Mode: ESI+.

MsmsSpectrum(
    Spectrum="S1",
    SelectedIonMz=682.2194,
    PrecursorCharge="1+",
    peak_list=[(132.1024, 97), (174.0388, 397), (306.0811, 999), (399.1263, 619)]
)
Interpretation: Best ion formula, uncertain: C25H41NNaO19+. Another ion of the same compound would help confirm this. It comes off at 1.9 min.
Peaks:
  132.1024: C6H14NO2+
  399.1263: C16H24NaO10+

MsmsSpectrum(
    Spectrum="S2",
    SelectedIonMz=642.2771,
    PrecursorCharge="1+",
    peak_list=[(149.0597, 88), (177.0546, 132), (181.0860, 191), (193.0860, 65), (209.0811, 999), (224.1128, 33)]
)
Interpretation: Likely formula C30H40O14 ([M+NH4]+, ion C30H44NO14+). It comes off at 1.9 min.
Peaks:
  149.0597: C9H9O2+
  177.0546: C10H9O3+
  181.0860: C10H13O3+
  193.0860: C11H13O3+
  209.0811: C11H13O4+

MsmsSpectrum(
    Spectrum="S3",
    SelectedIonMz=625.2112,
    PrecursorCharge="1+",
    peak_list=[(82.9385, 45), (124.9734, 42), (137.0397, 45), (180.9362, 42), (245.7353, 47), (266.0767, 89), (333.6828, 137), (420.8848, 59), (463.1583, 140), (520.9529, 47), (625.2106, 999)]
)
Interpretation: Ion formula C27H38NaO15+; adduct and structure open. A better scan would help confirm this. It comes off at 1.9 min.

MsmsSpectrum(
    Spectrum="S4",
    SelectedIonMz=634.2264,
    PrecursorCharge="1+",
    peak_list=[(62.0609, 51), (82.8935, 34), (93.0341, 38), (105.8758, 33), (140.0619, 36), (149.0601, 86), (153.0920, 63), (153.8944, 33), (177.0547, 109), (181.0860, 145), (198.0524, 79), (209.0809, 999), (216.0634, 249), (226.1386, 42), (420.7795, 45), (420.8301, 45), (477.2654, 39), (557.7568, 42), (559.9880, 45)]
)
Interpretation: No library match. Candidate ion formulas, none certain: C32H37NNaO11+ (score 0.17, explains 71%). Small ions: 153.0920 C9H13O2+, 62.0609 C2H8NO+. It comes off at 4.0 min.

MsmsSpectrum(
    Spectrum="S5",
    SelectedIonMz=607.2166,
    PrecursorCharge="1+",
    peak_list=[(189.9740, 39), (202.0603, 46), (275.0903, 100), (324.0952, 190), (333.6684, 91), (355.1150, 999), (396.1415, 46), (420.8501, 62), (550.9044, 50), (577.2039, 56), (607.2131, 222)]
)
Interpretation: Best ion formula, uncertain: C31H36NaO11+. A better scan would help confirm this. It comes off at 4.9 min.
Peaks:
  275.0903: C13H16NaO5+
  355.1150: C18H20NaO6+
  577.2039: C30H34NaO10+ (CH2O lost)
  607.2131: C31H36NaO11+ (precursor)

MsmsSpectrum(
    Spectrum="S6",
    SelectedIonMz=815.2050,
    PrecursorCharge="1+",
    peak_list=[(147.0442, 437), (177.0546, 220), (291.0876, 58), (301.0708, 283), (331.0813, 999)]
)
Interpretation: [M+H]+ of C38H38O20; probably COc1cc(-c2cc(=O)c3c(O)cc(OC4OC(C(=O)O)C(O)C(O)C4OC4OC(COC(=O)C=Cc5ccc(O)cc5)C(O)C(O)C4O)cc3o2)cc(OC)c1O or a near isomer. It comes off at 5.2 min.
Peaks:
  147.0442: C9H7O2+
  177.0546: C10H9O3+
  291.0876: C15H15O6+
  301.0708: C16H13O6+
  331.0813: C17H15O7+

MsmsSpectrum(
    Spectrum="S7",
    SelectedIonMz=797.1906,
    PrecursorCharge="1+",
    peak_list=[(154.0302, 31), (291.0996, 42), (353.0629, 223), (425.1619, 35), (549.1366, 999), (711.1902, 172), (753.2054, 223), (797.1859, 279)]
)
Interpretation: Best ion formula, uncertain: C33H40NaO21+. The selected precursor is its M+2 isotope peak. It comes off at 5.3 min.

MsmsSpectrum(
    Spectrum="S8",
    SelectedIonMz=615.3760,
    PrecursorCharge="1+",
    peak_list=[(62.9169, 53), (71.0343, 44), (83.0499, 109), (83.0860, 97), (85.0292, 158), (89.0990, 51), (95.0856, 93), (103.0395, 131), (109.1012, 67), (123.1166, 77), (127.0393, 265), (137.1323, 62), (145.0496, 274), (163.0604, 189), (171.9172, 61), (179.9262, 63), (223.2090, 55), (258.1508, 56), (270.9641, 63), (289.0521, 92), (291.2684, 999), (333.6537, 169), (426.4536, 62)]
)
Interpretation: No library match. No confident formula. Small ions: 137.1323 C10H17+, 127.0393 C6H7O3+, 123.1166 C9H15+, 109.1012 C8H13+, 103.0395 C4H7O3+, 95.0856 C7H11+, 85.0292 C4H5O2+, 83.0860 C6H11+, 83.0499 C5H7O+. It comes off at 5.5 min.

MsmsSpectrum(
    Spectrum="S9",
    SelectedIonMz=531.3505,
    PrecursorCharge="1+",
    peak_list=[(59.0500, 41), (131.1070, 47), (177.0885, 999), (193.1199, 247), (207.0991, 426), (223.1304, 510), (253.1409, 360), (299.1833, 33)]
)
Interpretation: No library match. Candidate ion formulas, none certain: C26H52NaO9+ (score 0.30, explains 100%). It comes off at 7.5 min.

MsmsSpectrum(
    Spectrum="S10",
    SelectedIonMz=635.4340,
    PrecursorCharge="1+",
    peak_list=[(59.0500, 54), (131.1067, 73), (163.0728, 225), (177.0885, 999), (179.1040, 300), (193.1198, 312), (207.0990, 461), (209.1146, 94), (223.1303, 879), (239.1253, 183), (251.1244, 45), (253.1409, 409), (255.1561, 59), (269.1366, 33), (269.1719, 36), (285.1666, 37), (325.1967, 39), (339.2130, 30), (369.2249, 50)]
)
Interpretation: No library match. Candidate ion formulas, none certain: C31H64NaO11+ (score 0.09, explains 94%). Small ions: 59.0500 C3H7O+. It comes off at 7.5 min.

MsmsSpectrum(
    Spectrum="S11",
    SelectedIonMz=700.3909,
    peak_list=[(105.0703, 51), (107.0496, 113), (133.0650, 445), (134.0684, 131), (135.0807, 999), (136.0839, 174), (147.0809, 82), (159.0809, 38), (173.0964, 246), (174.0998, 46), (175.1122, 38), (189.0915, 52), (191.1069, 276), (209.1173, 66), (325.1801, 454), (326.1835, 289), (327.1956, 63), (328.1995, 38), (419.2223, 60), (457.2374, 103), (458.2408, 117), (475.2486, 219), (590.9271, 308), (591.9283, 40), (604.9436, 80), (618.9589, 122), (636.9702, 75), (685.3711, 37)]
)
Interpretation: [M+H]+ of C43H54O8; a weak lead is CCCCOCC(O)COc1ccc(C(C)(C)c2ccc(OCC(O)COc3ccc(C(C)(C)c4ccc(OCC5CO5)cc4)cc3)cc2)cc1 or something close to it. The selected precursor is its M+1 isotope peak. It comes off at 7.7 min.

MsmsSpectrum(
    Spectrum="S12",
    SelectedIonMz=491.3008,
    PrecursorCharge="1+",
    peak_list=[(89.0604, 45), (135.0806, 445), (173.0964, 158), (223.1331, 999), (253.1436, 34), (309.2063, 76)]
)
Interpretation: Likely CCCCOCCOCC(O)COc1ccc(C(C)(C)c2ccc(OCC(O)COC)cc2)cc1 (C28H42O7, [M+H]+). It comes off at 7.8 min.
Possible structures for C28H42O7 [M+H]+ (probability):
  CCCCOCCOCC(O)COc1ccc(C(C)(C)c2ccc(OCC(O)COC)cc2)cc1 76%
  other 24%
Peaks:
  135.0806: C9H11O+
  173.0964: C12H13O+
  223.1331: C13H19O3+
  309.2063: C18H29O4+ (C10H14O3 lost)

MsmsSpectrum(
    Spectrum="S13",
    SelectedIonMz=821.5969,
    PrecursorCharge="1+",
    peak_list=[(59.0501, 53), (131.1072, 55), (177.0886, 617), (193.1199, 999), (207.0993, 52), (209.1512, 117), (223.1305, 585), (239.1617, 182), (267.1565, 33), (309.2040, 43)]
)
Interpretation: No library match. No confident formula. Small ions: 131.1072 C7H15O2+, 59.0501 C3H7O+. It comes off at 8.0 min.

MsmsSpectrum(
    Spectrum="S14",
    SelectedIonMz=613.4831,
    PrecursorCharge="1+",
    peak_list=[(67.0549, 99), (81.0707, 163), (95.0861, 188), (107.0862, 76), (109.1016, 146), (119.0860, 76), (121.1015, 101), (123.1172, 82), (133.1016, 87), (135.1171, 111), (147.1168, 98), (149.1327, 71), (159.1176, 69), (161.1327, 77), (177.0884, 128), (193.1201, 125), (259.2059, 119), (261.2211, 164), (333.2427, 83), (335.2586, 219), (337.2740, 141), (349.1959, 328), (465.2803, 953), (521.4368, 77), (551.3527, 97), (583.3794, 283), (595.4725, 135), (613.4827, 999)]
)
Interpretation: Ion formula C39H65O5+; adduct and structure open. It comes off at 8.3 min.

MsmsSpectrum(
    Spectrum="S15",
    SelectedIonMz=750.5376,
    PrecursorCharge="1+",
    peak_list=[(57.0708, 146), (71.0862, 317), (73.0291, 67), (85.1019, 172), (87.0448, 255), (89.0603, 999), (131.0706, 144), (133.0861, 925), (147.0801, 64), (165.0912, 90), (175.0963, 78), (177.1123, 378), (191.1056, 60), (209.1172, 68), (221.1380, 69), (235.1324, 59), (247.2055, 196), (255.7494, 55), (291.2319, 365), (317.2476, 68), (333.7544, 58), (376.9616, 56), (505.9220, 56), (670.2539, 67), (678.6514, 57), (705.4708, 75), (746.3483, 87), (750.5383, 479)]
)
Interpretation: Best ion formula, uncertain: C39H76NO12+. It comes off at 8.5 min.
Possible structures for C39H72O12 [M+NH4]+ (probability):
  CCCCCCCCCc1ccc(OCCOCCOCCOCCOCCOCCOCCOCCOCCOCCOCCOCC)cc1 13%
  other 87%
Peaks:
  57.0708: C4H9+
  71.0862: C5H11+
  73.0291: C3H5O2+
  85.1019: C6H13+
  87.0448: C4H7O2+
  89.0603: C4H9O2+
  131.0706: C6H11O3+
  133.0861: C6H13O3+
  147.0801: C10H11O+
  165.0912: C10H13O2+
  175.0963: C8H15O4+
  177.1123: C8H17O4+
  209.1172: C12H17O3+
  221.1380: C10H21O5+
  235.1324: C14H19O3+
  247.2055: C17H27O+
  291.2319: C19H31O2+
  317.2476: C21H33O2+
  750.5383: C39H76NO12+ (precursor)

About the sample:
Sample origin: Lolium multiflorum
Mass spectrometer: Orbitrap Fusion
Sample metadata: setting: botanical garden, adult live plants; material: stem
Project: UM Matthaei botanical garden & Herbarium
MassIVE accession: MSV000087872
